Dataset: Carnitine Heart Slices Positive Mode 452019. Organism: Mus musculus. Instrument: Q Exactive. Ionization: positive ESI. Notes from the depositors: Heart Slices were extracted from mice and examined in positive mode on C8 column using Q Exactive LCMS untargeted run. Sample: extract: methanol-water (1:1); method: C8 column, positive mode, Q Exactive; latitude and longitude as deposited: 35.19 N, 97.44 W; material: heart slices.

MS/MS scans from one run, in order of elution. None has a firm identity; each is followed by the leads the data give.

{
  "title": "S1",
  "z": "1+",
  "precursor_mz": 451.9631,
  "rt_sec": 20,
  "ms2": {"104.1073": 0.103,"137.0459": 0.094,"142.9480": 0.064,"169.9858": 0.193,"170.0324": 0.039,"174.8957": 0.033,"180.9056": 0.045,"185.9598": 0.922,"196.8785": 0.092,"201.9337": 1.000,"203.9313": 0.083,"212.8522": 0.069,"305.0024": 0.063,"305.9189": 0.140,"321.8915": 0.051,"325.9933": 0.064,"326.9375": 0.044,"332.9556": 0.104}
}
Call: Likely inorganic or metal-containing ion. (p = 0.80)

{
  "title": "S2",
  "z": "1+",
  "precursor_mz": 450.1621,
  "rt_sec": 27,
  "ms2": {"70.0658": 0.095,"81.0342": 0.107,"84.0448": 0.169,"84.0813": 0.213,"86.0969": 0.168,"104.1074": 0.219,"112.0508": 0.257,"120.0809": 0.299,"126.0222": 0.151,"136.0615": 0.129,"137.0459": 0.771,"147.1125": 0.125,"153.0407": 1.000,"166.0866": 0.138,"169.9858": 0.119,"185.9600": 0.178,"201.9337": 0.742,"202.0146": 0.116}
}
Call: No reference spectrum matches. Formula: undetermined. By mass alone: 147.1125 C6H15N2O2+, 120.0809 C8H10N+, 112.0508 C4H6N3O+, 104.1074 C5H14NO+, 86.0969 C5H12N+, 84.0813 C5H10N+, 84.0448 C4H6NO+, 81.0342 C5H5O+, 70.0658 C4H8N+. Commonly read as 120.0809 (phenylalanine immonium), 104.1074 (choline), 84.0813 (lysine or pipecolate immonium), though other structures fit.

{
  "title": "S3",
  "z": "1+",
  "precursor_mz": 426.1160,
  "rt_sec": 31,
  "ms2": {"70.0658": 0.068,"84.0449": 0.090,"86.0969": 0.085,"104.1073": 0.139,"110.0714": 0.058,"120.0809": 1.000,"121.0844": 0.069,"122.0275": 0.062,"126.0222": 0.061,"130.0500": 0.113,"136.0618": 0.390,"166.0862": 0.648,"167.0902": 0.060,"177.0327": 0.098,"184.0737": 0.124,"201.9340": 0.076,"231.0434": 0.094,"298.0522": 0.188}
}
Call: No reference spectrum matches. Formula: undetermined. By mass alone: 130.0500 C5H8NO3+, 120.0809 C8H10N+, 110.0714 C5H8N3+, 104.1073 C5H14NO+, 86.0969 C5H12N+, 84.0449 C4H6NO+, 70.0658 C4H8N+. Commonly read as 120.0809 (phenylalanine immonium), though other structures fit.

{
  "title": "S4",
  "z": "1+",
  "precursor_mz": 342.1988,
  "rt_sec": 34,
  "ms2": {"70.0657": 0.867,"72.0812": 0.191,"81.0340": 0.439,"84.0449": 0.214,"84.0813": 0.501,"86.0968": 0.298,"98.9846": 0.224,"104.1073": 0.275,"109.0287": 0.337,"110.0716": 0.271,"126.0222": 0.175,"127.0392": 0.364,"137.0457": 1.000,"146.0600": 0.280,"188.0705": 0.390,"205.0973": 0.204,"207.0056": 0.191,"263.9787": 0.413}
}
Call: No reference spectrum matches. Formula: undetermined. By mass alone: 110.0716 C5H8N3+, 109.0287 C6H5O2+, 104.1073 C5H14NO+, 86.0968 C5H12N+, 84.0813 C5H10N+, 84.0449 C4H6NO+, 81.0340 C5H5O+, 72.0812 C4H10N+, 70.0657 C4H8N+. Commonly read as 110.0716 (histidine immonium), 104.1073 (choline), 84.0813 (lysine or pipecolate immonium), though other structures fit.

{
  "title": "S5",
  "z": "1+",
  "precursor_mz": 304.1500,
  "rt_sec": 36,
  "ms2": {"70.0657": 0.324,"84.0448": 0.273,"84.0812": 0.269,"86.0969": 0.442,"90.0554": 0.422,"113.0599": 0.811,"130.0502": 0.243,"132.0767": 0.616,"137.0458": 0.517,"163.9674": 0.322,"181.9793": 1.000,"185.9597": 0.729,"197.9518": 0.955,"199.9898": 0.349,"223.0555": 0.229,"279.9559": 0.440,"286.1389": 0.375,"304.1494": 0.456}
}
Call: Best ion formula, uncertain: C12H22N3O6+. This spectrum alone may not be enough to confirm it.

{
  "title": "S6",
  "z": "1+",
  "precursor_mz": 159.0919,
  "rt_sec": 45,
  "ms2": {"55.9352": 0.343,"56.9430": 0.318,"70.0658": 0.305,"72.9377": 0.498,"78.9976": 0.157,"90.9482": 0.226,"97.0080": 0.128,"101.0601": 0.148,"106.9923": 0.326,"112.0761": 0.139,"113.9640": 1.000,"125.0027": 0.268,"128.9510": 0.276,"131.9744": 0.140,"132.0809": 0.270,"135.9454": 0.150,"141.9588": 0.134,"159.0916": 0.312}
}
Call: Best ion formula, uncertain: C10H11N2+. This spectrum alone may not be enough to confirm it. Some main peaks are unassigned, so the spectrum may be mixed.

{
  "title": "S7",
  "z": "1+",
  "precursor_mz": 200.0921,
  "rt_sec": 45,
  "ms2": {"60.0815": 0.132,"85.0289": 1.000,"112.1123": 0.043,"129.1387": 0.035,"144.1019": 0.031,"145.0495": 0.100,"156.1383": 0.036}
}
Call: Best ion formula, uncertain: C9H14NO4+. (p = 0.89).
Peaks: 60.0815 = C3H10N+ (C6H4O4 lost); 85.0289 = C4H5O2+ (C5H9NO2 lost); 112.1123 = C7H14N+ (C2O4 lost); 145.0495 = C6H9O4+ (C3H5N lost)

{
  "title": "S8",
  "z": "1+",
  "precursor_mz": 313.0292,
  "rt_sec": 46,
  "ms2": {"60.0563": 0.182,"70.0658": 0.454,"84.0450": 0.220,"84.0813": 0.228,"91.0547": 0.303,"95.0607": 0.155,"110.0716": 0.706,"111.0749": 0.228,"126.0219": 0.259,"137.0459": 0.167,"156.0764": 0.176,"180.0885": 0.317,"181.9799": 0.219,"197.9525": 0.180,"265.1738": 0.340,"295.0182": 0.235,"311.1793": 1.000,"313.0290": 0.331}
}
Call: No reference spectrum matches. Formula: undetermined. By mass alone: 110.0716 C5H8N3+, 95.0607 C5H7N2+, 91.0547 C7H7+, 84.0813 C5H10N+, 84.0450 C4H6NO+, 70.0658 C4H8N+. Commonly read as 110.0716 (histidine immonium), 91.0547 (benzyl or tropylium), 84.0813 (lysine or pipecolate immonium), though other structures fit.

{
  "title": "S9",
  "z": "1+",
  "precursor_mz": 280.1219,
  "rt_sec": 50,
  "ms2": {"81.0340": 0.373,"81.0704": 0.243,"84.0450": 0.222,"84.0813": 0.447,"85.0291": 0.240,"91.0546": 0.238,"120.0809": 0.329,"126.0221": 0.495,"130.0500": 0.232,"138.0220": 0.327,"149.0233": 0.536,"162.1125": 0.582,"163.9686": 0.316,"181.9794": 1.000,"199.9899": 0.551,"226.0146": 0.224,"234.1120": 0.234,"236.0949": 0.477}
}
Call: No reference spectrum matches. Formula: undetermined. By mass alone: 130.0500 C5H8NO3+, 120.0809 C8H10N+, 91.0546 C7H7+, 85.0291 C4H5O2+, 84.0813 C5H10N+, 84.0450 C4H6NO+, 81.0704 C6H9+, 81.0340 C5H5O+. Commonly read as 120.0809 (phenylalanine immonium), 91.0546 (benzyl or tropylium), 84.0813 (lysine or pipecolate immonium), though other structures fit.

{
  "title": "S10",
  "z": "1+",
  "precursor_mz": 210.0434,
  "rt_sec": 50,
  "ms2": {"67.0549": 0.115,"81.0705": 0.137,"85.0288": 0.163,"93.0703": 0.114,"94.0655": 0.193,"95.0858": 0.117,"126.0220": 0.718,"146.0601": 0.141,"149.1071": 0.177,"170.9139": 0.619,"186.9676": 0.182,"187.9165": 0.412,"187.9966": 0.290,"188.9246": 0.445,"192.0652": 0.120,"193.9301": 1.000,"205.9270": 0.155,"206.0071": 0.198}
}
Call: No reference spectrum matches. Formula: undetermined. By mass alone: 94.0655 C6H8N+, 93.0703 C7H9+, 85.0288 C4H5O2+, 81.0705 C6H9+, 67.0549 C5H7+.

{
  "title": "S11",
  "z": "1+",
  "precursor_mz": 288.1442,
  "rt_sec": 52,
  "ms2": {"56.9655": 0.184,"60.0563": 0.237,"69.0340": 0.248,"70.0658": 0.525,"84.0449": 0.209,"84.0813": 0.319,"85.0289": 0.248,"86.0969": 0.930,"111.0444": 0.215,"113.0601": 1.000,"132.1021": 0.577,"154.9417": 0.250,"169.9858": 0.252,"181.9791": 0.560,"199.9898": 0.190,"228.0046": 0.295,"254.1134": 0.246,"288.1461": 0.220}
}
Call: Best ion formula, uncertain: C13H22NO6+. This spectrum alone may not be enough to confirm it. (p = 0.54).
Peaks: 69.0340 = C4H5O+; 85.0289 = C4H5O2+; 111.0444 = C6H7O2+ (C7H15NO4 lost); 113.0601 = C6H9O2+ (C7H13NO4 lost); 288.1461 = C13H22NO6+ precursor

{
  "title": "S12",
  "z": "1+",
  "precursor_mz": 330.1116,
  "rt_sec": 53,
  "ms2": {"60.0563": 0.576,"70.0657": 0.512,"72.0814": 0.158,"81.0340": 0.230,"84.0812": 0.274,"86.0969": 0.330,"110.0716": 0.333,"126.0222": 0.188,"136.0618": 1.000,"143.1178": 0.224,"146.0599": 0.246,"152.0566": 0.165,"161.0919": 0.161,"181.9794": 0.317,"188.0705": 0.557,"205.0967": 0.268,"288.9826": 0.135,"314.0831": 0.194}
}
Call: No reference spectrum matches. Candidate ion formulas, none certain: C16H17ClN5O+, score 0.17. By mass alone: 161.0919 C6H13N2O3+, 110.0716 C5H8N3+, 86.0969 C5H12N+, 84.0812 C5H10N+, 81.0340 C5H5O+, 72.0814 C4H10N+, 70.0657 C4H8N+. Commonly read as 110.0716 (histidine immonium), 86.0969 (leucine or isoleucine immonium), 84.0812 (lysine or pipecolate immonium), though other structures fit.

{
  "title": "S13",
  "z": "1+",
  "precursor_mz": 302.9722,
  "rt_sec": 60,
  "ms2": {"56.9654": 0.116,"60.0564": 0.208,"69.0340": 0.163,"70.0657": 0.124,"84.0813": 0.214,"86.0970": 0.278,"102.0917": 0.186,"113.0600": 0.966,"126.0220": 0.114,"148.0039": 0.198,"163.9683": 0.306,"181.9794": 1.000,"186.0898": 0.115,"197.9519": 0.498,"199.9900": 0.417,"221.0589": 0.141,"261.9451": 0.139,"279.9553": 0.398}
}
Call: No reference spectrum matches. Formula: undetermined. By mass alone: 102.0917 C5H12NO+, 86.0970 C5H12N+, 84.0813 C5H10N+, 70.0657 C4H8N+, 69.0340 C4H5O+. Commonly read as 86.0970 (leucine or isoleucine immonium), 84.0813 (lysine or pipecolate immonium), though other structures fit.

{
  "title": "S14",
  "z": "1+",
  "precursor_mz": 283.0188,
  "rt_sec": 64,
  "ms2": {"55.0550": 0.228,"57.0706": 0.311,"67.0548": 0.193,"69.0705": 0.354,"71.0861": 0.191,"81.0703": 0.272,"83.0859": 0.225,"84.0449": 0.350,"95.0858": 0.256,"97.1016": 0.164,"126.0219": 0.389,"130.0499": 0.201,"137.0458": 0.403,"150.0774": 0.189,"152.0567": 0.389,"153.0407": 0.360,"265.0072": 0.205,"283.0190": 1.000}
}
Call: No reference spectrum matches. Formula: undetermined. By mass alone: 81.0703 C6H9+, 71.0861 C5H11+, 69.0705 C5H9+, 67.0548 C5H7+, 57.0706 C4H9+, 55.0550 C4H7+.

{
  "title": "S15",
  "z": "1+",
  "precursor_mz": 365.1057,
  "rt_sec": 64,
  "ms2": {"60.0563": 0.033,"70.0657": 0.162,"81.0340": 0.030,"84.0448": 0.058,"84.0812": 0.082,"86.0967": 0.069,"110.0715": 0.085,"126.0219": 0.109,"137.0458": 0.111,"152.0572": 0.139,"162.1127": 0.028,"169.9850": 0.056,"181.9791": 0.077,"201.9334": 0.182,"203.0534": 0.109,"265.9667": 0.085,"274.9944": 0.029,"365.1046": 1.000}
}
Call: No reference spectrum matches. Formula: undetermined. Precursor loses C6H10O5 to 203.0534. By mass alone: 110.0715 C5H8N3+, 86.0967 C5H12N+, 84.0812 C5H10N+, 84.0448 C4H6NO+, 81.0340 C5H5O+, 70.0657 C4H8N+. Commonly read as 110.0715 (histidine immonium), 86.0967 (leucine or isoleucine immonium), 84.0812 (lysine or pipecolate immonium), though other structures fit.

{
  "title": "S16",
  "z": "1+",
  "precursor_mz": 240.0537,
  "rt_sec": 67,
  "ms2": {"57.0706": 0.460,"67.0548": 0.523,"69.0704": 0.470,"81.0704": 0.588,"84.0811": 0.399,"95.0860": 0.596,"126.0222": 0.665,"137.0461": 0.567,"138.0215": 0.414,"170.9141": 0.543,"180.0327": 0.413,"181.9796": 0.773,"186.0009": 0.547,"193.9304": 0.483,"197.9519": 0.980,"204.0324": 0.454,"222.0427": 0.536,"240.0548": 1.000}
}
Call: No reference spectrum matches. Formula: undetermined. Precursor loses 2 H2O to 204.0324, C2H4O2 to 180.0327. By mass alone: 95.0860 C7H11+, 84.0811 C5H10N+, 81.0704 C6H9+, 69.0704 C5H9+, 67.0548 C5H7+, 57.0706 C4H9+. Commonly read as 84.0811 (lysine or pipecolate immonium), though other structures fit.

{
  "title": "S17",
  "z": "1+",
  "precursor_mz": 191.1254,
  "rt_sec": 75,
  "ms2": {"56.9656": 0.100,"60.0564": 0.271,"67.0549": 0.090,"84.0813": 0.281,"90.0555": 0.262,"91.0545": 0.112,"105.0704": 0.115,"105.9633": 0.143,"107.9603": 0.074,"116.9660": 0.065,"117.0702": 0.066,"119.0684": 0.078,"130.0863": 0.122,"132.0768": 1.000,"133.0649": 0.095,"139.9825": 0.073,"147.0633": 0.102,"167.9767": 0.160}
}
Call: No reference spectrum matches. Formula: undetermined. By mass alone: 84.0813 C5H10N+. Commonly read as 84.0813 (lysine or pipecolate immonium), though other structures fit.

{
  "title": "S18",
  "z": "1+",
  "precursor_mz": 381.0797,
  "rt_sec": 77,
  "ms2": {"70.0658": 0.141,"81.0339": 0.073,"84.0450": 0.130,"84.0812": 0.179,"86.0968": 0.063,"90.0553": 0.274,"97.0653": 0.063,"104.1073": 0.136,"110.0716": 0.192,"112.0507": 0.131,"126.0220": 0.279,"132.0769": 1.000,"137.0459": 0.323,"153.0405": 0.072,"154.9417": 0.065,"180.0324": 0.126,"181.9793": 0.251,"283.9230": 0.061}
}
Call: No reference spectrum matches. Formula: undetermined. By mass alone: 112.0507 C4H6N3O+, 110.0716 C5H8N3+, 104.1073 C5H14NO+, 97.0653 C6H9O+, 90.0553 C3H8NO2+, 86.0968 C5H12N+, 84.0812 C5H10N+, 84.0450 C4H6NO+, 81.0339 C5H5O+, 70.0658 C4H8N+. Commonly read as 110.0716 (histidine immonium), 84.0812 (lysine or pipecolate immonium), though other structures fit.

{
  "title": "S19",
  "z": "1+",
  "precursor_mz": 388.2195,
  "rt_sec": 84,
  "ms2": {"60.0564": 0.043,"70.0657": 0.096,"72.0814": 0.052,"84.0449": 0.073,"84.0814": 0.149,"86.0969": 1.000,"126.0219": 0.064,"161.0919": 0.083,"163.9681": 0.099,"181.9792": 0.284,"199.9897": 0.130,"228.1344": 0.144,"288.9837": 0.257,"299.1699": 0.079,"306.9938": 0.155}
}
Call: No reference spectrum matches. Formula: undetermined. By mass alone: 161.0919 C6H13N2O3+, 86.0969 C5H12N+, 84.0814 C5H10N+, 84.0449 C4H6NO+, 72.0814 C4H10N+, 70.0657 C4H8N+.

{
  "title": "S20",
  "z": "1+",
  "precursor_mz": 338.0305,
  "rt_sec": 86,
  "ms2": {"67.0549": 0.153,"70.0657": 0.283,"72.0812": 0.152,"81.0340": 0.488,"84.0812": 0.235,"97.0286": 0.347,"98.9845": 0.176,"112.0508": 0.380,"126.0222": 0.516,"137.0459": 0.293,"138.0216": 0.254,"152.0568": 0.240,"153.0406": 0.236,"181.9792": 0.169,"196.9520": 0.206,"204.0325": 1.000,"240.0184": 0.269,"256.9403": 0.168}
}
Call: Best ion formula, uncertain: C7H17NO10PS+. (p = 0.68).
Peaks: 67.0549 = C5H7+; 70.0657 = C4H8N+; 72.0812 = C4H10N+; 81.0340 = C5H5O+; 84.0812 = C5H10N+; 97.0286 = C5H5O2+; 98.9845 = H4O4P+; 126.0222 = C2H8NO3S+; 138.0216 = C3H8NO3S+; 152.0568 = C4H10NO5+ (C3H7O5PS lost); 153.0406 = C4H9O6+ (C3H8NO4PS lost); 196.9520 = H6O8PS+ (C7H11NO2 lost); 240.0184 = C6H10NO7S+ (CH7O3P lost)
Ranked candidates for C7H16NO10PS [M+H]+: O=C(CNCCS(=O)(=O)O)C(O)C(O)COP(=O)(O)O (in silico): 0.15; none of these: 0.85

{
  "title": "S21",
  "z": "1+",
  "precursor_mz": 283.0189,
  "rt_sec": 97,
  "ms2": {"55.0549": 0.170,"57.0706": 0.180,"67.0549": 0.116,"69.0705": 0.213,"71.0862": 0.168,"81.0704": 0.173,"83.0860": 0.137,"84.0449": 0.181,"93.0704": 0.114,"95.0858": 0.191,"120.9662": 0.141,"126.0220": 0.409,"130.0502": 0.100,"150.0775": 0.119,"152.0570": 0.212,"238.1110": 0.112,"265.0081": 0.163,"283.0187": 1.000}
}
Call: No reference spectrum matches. Formula: undetermined. Precursor loses C6H10O5 to 120.9662. By mass alone: 81.0704 C6H9+, 71.0862 C5H11+, 69.0705 C5H9+, 67.0549 C5H7+, 57.0706 C4H9+, 55.0549 C4H7+.

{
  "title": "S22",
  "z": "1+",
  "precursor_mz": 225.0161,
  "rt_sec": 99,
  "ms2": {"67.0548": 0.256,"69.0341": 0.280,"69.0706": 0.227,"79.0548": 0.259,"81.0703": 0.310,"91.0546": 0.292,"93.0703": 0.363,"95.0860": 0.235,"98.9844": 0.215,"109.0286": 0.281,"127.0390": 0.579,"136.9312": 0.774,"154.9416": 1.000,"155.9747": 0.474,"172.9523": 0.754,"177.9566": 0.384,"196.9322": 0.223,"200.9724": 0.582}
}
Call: Best ion formula, uncertain: C6H10O7P+. This spectrum alone may not be enough to confirm it. Some main peaks are unassigned, so the spectrum may be mixed.

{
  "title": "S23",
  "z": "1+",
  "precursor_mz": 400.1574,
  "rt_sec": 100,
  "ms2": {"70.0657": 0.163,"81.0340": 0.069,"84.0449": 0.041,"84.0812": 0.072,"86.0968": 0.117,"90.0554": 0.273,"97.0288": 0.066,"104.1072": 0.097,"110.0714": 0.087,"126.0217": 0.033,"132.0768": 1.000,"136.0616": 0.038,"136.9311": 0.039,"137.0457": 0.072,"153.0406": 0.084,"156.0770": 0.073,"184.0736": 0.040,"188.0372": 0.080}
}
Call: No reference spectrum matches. Formula: undetermined. By mass alone: 156.0770 C6H10N3O2+, 110.0714 C5H8N3+, 104.1072 C5H14NO+, 97.0288 C5H5O2+, 90.0554 C3H8NO2+, 86.0968 C5H12N+, 84.0812 C5H10N+, 81.0340 C5H5O+, 70.0657 C4H8N+. Commonly read as 70.0657 (proline immonium), though other structures fit.

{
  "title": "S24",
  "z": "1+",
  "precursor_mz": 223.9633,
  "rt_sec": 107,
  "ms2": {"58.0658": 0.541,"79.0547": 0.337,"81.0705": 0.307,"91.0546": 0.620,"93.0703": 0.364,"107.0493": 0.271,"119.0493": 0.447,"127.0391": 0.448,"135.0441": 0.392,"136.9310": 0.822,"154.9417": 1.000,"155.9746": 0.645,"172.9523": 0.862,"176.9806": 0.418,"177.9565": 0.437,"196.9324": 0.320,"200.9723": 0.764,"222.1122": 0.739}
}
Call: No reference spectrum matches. Formula: undetermined.

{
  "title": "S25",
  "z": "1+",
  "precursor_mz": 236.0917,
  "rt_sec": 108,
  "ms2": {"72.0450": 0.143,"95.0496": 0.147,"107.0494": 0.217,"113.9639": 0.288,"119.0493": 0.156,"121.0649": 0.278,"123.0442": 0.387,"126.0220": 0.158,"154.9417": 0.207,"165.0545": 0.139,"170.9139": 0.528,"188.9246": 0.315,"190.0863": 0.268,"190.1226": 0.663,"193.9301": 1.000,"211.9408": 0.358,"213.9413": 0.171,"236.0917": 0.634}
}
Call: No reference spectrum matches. Formula: undetermined. Precursor loses CH2O2 to 190.0863, C5H7NO3 to 107.0494. By mass alone: 107.0494 C7H7O+, 95.0496 C6H7O+, 72.0450 C3H6NO+.
